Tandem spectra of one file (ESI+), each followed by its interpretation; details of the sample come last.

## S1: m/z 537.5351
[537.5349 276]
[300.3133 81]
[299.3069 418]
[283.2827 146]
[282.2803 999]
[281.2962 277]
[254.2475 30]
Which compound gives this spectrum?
Ion formula C34H69N2O2+; adduct and structure open. Retention time: 512 s.

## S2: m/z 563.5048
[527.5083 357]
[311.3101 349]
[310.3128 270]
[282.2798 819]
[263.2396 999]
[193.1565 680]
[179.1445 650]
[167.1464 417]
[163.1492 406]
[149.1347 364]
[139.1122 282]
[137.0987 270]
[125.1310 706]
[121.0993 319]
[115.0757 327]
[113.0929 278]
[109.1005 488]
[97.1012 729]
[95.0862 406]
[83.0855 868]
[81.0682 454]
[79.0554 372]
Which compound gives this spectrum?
Ion formula probably C36H67O4+. Retention time: 513 s.

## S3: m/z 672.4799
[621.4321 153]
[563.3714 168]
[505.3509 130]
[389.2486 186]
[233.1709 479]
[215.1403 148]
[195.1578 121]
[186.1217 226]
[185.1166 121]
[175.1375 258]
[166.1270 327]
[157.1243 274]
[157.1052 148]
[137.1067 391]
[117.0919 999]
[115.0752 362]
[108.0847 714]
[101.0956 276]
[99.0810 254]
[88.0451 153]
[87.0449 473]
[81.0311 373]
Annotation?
By mass alone: 115.0752 C6H11O2+, 99.0810 C6H11O+. No formula scored well. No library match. Retention time: 514 s.

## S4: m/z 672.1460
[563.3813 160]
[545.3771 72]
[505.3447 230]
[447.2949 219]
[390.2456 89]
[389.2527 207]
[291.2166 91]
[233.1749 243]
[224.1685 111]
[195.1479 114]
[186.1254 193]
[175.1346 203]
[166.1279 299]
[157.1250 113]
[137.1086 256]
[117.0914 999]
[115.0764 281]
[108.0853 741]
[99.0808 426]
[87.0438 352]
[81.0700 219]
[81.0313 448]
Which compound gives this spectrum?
By mass alone: 117.0914 C6H13O2+, 99.0808 C6H11O+, 87.0438 C4H7O2+, 81.0700 C6H9+. No formula scored well. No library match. Retention time: 515 s.

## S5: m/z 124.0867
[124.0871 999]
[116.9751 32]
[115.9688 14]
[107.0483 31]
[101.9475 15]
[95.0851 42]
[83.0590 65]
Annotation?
Likely inorganic or metal-containing ion. A better scan would help confirm this. Retention time: 517 s.

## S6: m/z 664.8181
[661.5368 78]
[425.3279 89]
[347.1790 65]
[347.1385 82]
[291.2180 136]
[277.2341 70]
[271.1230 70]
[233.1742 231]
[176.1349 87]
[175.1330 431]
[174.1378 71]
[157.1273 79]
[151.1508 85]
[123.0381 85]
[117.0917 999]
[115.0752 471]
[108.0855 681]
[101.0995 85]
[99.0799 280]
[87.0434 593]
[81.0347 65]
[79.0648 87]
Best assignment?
By mass alone: 115.0752 C6H11O2+. No formula scored well. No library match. Retention time: 518 s.

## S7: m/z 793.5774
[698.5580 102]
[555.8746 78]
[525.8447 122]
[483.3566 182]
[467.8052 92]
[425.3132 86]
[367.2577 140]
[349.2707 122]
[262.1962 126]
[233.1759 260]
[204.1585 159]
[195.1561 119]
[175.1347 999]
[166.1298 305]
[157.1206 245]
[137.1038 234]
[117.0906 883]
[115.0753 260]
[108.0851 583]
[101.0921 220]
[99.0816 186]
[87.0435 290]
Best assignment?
By mass alone: 117.0906 C6H13O2+, 115.0753 C6H11O2+. No formula scored well. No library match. Retention time: 519 s.

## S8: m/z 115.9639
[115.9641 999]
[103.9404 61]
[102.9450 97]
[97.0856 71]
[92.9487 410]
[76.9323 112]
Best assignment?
Likely inorganic or metal-containing ion. Retention time: 520 s.

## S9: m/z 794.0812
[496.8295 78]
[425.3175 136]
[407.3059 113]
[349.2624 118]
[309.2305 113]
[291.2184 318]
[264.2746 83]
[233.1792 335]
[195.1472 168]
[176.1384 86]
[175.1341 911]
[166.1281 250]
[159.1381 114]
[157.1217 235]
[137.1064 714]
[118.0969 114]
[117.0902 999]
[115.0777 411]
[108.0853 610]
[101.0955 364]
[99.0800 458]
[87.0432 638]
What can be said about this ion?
By mass alone: 159.1381 C9H19O2+, 99.0800 C6H11O+. No formula scored well. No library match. Retention time: 520 s.

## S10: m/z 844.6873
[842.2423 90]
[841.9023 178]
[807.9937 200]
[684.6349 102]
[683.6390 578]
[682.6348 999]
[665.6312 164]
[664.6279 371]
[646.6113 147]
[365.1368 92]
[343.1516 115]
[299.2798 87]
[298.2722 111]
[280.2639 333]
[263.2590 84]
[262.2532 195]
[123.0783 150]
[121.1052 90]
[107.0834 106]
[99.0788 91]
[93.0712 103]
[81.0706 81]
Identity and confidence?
Ion formula C48H94NO10+; adduct and structure open. A better scan would help confirm this. Retention time: 522 s.

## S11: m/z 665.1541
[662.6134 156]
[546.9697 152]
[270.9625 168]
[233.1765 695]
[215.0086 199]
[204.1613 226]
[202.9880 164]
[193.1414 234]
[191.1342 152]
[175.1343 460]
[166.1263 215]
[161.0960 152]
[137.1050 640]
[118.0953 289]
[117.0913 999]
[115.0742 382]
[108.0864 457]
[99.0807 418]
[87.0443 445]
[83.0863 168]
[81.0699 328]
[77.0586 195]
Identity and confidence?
By mass alone: 117.0913 C6H13O2+, 99.0807 C6H11O+, 87.0443 C4H7O2+, 81.0699 C6H9+. No formula scored well. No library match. Retention time: 524 s.

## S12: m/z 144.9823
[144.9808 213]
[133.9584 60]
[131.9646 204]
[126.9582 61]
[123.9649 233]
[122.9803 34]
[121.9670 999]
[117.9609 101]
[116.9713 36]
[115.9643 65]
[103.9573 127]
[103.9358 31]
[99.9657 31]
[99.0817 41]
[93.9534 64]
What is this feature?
Likely inorganic or metal-containing ion. Retention time: 525 s.

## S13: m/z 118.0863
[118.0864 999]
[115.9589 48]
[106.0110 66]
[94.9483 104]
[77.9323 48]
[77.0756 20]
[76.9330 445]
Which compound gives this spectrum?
Likely inorganic or metal-containing ion. Retention time: 525 s.

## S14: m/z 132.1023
[132.1014 292] C6H14NO2+ precursor
[117.9771 43]
[115.9652 63]
[112.0183 40]
[111.0205 77]
[109.0204 53]
[106.0179 74]
[105.0716 32]
[98.1319 36]
[98.0079 119]
[97.0085 83]
[93.9587 30]
[89.0007 70]
[87.0952 70]
[86.0965 999] C5H12N+ (loss of CH2O2)
What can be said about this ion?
C6H14NO2+; most likely C6H13NO2 as [M+H]+. No structure assigned. Likely class: Carboxylic acids and derivatives. A better scan would help confirm this. Retention time: 526 s.
Chance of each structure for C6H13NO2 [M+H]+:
  Leucine, CC(C)CC(N)C(=O)O: 0.20
  Isoleucine, CCC(C)C(N)C(=O)O: 0.05
  something else: 0.75

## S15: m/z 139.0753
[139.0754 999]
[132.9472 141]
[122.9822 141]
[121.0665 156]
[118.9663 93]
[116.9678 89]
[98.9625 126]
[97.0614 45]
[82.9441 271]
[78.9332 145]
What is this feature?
Ion formula probably C8H11O2+. A better scan would help confirm this. Retention time: 526 s.

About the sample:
Organism: Homo sapiens
MS platform: maXis
Preparation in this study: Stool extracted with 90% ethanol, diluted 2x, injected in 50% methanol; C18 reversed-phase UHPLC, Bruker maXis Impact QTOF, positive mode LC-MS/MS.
Study design: Fecal metabolomics of infants, comparing those who responded to rotavirus vaccine with those who did not. Stool extracts were profiled by untargeted LC-MS/MS alongside blanks and pooled QC samples.
Treatment: antibiotic use: <6 months
Cesarean delivery: No
Clinical group: rotavirus vaccine responder
Extract: 90% ethanol
Material: stool
Study: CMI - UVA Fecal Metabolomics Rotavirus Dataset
Keywords: CMI, GNPS, Fecal, Metabolomics
